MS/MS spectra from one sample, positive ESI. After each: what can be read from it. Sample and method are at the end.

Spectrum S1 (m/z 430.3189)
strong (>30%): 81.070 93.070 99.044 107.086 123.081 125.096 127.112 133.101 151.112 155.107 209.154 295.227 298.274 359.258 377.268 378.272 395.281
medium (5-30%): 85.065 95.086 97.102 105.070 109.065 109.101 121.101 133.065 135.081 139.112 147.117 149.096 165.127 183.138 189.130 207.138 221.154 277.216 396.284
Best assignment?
Low-mass fragments fit 165.127 C11H17O+, 155.107 C9H15O2+, 151.112 C10H15O+, 149.096 C10H13O+, 147.117 C11H15+, 139.112 C9H15O+, 135.081 C9H11O+, 133.101 C10H13+, 127.112 C8H15O+, 121.101 C9H13+, 109.101 C8H13+, 109.065 C7H9O+, 107.086 C8H11+, 105.070 C8H9+, 99.044 C5H7O2+, 97.102 C7H13+, 95.086 C7H11+, 93.070 C7H9+, 85.065 C5H9O+, 81.070 C6H9+. Formula: undetermined. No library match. RT 4.2 min.

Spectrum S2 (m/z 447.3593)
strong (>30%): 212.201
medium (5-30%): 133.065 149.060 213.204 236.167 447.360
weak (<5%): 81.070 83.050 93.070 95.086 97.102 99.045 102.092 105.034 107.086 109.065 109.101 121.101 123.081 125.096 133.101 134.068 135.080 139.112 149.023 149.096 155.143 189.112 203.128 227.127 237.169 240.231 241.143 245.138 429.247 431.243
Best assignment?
Candidate ion formulas, none certain: C27H47N2O3+ (score 0.09, explains 64%). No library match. RT 4.3 min.

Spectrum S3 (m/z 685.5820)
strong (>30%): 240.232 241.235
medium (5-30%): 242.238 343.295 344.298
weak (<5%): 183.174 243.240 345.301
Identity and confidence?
Tentative composition C38H77N4O6+. Another ion of the same compound would help confirm this. Much of the strong signal is not assigned to this ion. RT 4.3 min.

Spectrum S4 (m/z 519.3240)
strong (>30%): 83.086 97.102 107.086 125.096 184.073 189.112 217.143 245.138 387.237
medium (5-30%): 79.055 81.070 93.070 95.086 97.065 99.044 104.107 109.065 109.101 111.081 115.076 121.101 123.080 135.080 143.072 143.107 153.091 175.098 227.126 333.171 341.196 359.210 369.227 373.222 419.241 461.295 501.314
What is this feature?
Mass differences fit H2O to 501.314. Low-mass fragments fit 143.107 C8H15O2+, 135.080 C9H11O+, 121.101 C9H13+, 115.076 C6H11O2+, 111.081 C7H11O+, 109.101 C8H13+, 109.065 C7H9O+, 107.086 C8H11+, 104.107 C5H14NO+, 99.044 C5H7O2+, 97.102 C7H13+, 97.065 C6H9O+, 95.086 C7H11+, 93.070 C7H9+, 83.086 C6H11+, 81.070 C6H9+, 79.055 C6H7+. Possible markers: 104.107 (choline). Formula: undetermined. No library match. RT 4.3 min.

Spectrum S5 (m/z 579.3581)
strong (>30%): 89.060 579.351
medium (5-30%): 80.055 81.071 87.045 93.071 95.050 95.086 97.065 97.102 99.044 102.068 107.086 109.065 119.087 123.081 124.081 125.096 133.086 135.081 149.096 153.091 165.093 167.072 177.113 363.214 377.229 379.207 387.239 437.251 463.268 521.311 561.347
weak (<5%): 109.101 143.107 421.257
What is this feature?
Mass differences fit H2O to 561.347. Low-mass fragments fit 149.096 C10H13O+, 143.107 C8H15O2+, 135.081 C9H11O+, 133.086 C6H13O3+, 109.101 C8H13+, 109.065 C7H9O+, 107.086 C8H11+, 99.044 C5H7O2+, 97.102 C7H13+, 97.065 C6H9O+, 95.086 C7H11+, 95.050 C6H7O+, 89.060 C4H9O2+, 87.045 C4H7O2+. Possible markers: 133.086 (polyethylene glycol unit), 89.060 (polyethylene glycol unit). Formula: undetermined. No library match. RT 4.2 min.

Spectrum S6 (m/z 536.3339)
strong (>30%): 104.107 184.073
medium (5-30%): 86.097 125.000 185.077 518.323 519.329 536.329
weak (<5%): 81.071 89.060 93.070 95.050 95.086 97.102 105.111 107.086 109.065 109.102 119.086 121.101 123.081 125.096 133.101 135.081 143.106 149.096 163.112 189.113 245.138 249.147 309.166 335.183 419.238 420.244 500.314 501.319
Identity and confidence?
A weak lead: LPC 18:2;O, C26H50NO8P, [M+H]+. Confidence 0.81. RT 4.4 min.
Annotated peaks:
86.097 C5H12N+
104.107 C5H14NO+
125.000 C2H6O4P+
184.073 C5H15NO4P+
518.323 C26H49NO7P+ loss of H2O
536.329 precursor

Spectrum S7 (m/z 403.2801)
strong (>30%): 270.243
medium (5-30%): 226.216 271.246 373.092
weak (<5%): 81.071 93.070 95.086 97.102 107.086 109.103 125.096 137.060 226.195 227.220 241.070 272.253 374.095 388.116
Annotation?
Tentative composition C20H39N2O6+. Confidence 0.52. RT 4.3 min.
Annotated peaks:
226.216 C14H28NO+
270.243 C16H32NO2+
Candidates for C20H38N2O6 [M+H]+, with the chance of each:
CCCCCCCCCCCC(=O)N(CCO)CCN(CC(=O)O)CC(=O)O (0.43)
not listed (0.57)

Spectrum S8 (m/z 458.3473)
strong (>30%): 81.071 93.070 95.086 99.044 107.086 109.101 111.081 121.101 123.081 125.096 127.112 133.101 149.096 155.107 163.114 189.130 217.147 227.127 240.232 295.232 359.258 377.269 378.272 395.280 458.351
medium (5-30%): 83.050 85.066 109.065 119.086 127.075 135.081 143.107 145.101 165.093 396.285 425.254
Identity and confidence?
Candidate ion formulas, none certain: C25H48NO6+ (score 0.80, explains 91%). If C25H48NO6+: fragments: 395.280 C23H39O5+, 377.269 C23H37O4+, 359.258 C23H35O3+, 240.232 C15H30NO+, 227.127 C12H19O4+, 155.107 C9H15O2+, 149.096 C10H13O+, 145.101 C11H13+, 143.107 C8H15O2+, 135.081 C9H11O+, 133.101 C10H13+, 127.112 C8H15O+, 127.075 C7H11O2+, 121.101 C9H13+, 119.086 C9H11+, 111.081 C7H11O+, 109.101 C8H13+, 109.065 C7H9O+, 107.086 C8H11+, 99.044 C5H7O2+, 95.086 C7H11+, 93.070 C7H9+, 83.050 C5H7O+, 81.071 C6H9+. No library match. RT 4.2 min.

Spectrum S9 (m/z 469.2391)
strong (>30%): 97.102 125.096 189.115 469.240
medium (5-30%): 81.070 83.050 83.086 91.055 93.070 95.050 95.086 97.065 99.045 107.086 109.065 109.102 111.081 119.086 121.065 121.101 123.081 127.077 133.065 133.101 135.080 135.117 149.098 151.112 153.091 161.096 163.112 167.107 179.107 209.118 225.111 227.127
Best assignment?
Tentative composition C22H38NaO9+. RT 4.2 min.
Annotated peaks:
81.070 C6H9+
83.050 C5H7O+
83.086 C6H11+
91.055 C7H7+
93.070 C7H9+
95.050 C6H7O+
95.086 C7H11+
97.065 C6H9O+
97.102 C7H13+
99.045 C5H7O2+
107.086 C8H11+
109.065 C7H9O+
109.102 C8H13+
111.081 C7H11O+
119.086 C9H11+
121.065 C8H9O+
121.101 C9H13+
133.065 C9H9O+
133.101 C10H13+
135.080 C9H11O+
135.117 C10H15+
151.112 C10H15O+
153.091 C9H13O2+
161.096 C11H13O+
163.112 C11H15O+
167.107 C10H15O2+
179.107 C11H15O2+
209.118 C12H17O3+
225.111 C10H18NaO4+
227.127 C12H19O4+
469.240 precursor

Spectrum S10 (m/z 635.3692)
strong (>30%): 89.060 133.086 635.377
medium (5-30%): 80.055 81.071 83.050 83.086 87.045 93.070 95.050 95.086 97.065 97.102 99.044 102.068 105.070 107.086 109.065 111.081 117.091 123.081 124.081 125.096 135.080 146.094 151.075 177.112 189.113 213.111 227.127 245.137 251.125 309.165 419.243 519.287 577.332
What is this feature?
Low-mass fragments fit 135.080 C9H11O+, 133.086 C6H13O3+, 117.091 C6H13O2+, 109.065 C7H9O+, 107.086 C8H11+, 105.070 C8H9+, 99.044 C5H7O2+, 97.102 C7H13+, 97.065 C6H9O+, 95.086 C7H11+, 95.050 C6H7O+, 93.070 C7H9+, 89.060 C4H9O2+, 87.045 C4H7O2+, 83.086 C6H11+, 83.050 C5H7O+, 81.071 C6H9+. Possible markers: 133.086 (polyethylene glycol unit), 89.060 (polyethylene glycol unit). Formula: undetermined. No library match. RT 4.2 min.

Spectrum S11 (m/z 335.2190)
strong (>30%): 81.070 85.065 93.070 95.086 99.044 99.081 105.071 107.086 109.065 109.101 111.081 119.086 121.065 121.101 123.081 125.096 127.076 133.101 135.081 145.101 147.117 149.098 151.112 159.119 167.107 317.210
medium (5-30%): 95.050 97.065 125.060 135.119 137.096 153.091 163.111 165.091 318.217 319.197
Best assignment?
Mass differences fit H2O to 317.210. Low-mass fragments fit 151.112 C10H15O+, 137.096 C9H13O+, 135.081 C9H11O+, 133.101 C10H13+, 127.076 C7H11O2+, 125.060 C7H9O2+, 121.101 C9H13+, 121.065 C8H9O+, 119.086 C9H11+, 111.081 C7H11O+, 109.101 C8H13+, 109.065 C7H9O+, 107.086 C8H11+, 99.081 C6H11O+, 99.044 C5H7O2+, 97.065 C6H9O+, 95.086 C7H11+, 95.050 C6H7O+, 93.070 C7H9+, 85.065 C5H9O+, 81.070 C6H9+. Candidate ion formulas, none certain: C18H32NaO4+ (score 0.32, explains 91%). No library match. RT 4.4 min.

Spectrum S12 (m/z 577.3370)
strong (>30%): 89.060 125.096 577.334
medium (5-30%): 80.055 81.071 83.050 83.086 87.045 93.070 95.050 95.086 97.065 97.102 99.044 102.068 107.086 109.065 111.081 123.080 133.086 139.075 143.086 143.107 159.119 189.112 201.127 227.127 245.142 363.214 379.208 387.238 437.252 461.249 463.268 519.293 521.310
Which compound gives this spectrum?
Tentative composition C30H50NaO9+. The call may need more than this one scan. Confidence 0.63. RT 4.2 min.
Annotated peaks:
81.071 C6H9+
83.050 C5H7O+
83.086 C6H11+
87.045 C4H7O2+
89.060 C4H9O2+
93.070 C7H9+
95.050 C6H7O+
95.086 C7H11+
97.065 C6H9O+
97.102 C7H13+
99.044 C5H7O2+
107.086 C8H11+
109.065 C7H9O+
111.081 C7H11O+
133.086 C6H13O3+
139.075 C8H11O2+
143.086 C11H11+
143.107 C8H15O2+
189.112 C9H17O4+
201.127 C14H17O+
227.127 C12H19O4+
363.214 C19H32NaO5+
379.208 C19H32NaO6+
387.238 C20H35O7+
437.252 C22H38NaO7+
519.293 C27H44NaO8+ loss of C3H6O
577.334 precursor

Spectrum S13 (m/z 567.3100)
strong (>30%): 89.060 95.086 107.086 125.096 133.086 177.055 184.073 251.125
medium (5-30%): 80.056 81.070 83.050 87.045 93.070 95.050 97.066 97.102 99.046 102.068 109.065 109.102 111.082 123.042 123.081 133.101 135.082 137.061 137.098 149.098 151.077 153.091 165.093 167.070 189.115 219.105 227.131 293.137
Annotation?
Low-mass fragments fit 133.101 C10H13+, 133.086 C6H13O3+, 109.102 C8H13+, 109.065 C7H9O+, 107.086 C8H11+, 97.102 C7H13+, 95.086 C7H11+, 95.050 C6H7O+, 93.070 C7H9+, 89.060 C4H9O2+, 87.045 C4H7O2+, 83.050 C5H7O+, 81.070 C6H9+. Possible markers: 133.086 (polyethylene glycol unit), 89.060 (polyethylene glycol unit). Formula: undetermined. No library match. RT 4.3 min.

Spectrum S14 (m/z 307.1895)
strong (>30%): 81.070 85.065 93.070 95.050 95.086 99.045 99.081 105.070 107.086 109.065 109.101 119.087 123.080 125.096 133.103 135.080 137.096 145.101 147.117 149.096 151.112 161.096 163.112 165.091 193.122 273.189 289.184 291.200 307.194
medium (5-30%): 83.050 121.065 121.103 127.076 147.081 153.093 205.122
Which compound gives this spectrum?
Low-mass fragments fit 163.112 C11H15O+, 151.112 C10H15O+, 149.096 C10H13O+, 147.117 C11H15+, 145.101 C11H13+, 137.096 C9H13O+, 135.080 C9H11O+, 127.076 C7H11O2+, 121.065 C8H9O+, 109.101 C8H13+, 109.065 C7H9O+, 107.086 C8H11+, 105.070 C8H9+, 99.081 C6H11O+, 99.045 C5H7O2+, 95.086 C7H11+, 95.050 C6H7O+, 93.070 C7H9+, 85.065 C5H9O+, 83.050 C5H7O+, 81.070 C6H9+. Formula: undetermined. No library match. RT 4.2 min.

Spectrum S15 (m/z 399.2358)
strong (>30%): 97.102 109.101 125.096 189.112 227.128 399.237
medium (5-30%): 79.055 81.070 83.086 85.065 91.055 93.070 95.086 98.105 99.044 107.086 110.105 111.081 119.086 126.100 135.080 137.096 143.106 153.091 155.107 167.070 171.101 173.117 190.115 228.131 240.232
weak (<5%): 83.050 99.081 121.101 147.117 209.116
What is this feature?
C21H35O7+; most likely C21H34O7 as [M+H]+. No structure assigned. Confidence 0.73. RT 4.3 min.
Annotated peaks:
79.055 C6H7+
81.070 C6H9+
83.050 C5H7O+
83.086 C6H11+
85.065 C5H9O+
91.055 C7H7+
93.070 C7H9+
95.086 C7H11+
97.102 C7H13+
99.044 C5H7O2+
99.081 C6H11O+
107.086 C8H11+
109.101 C8H13+
111.081 C7H11O+
119.086 C9H11+
121.101 C9H13+
135.080 C9H11O+
137.096 C9H13O+
143.106 C8H15O2+
147.117 C11H15+
153.091 C9H13O2+
155.107 C9H15O2+
167.070 C9H11O3+
171.101 C9H15O3+
173.117 C9H17O3+
189.112 C9H17O4+
227.128 C12H19O4+
399.237 precursor

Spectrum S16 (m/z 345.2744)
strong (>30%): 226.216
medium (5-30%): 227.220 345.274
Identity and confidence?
Likely CCCCCCCCCCCC(=O)NCCN(CCO)CC(=O)O or a close isomer (C18H36N2O4, [M+H]+). Class: Carboxylic acids and derivatives. Confidence 0.70. RT 4.2 min.
Annotated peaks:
226.216 C14H28NO+
345.274 precursor
Candidates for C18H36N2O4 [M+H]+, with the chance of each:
CCCCCCCCCCCC(=O)NCCN(CCO)CC(=O)O (0.70)
not listed (0.30)

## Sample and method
Organism: Homo sapiens
Acquired on: Q Exactive
Study design: Untargeted LC-MS/MS of human skin swabs collected after people interacted with public drinking fountains, as a course project.
This injection: material: skin swab
Study: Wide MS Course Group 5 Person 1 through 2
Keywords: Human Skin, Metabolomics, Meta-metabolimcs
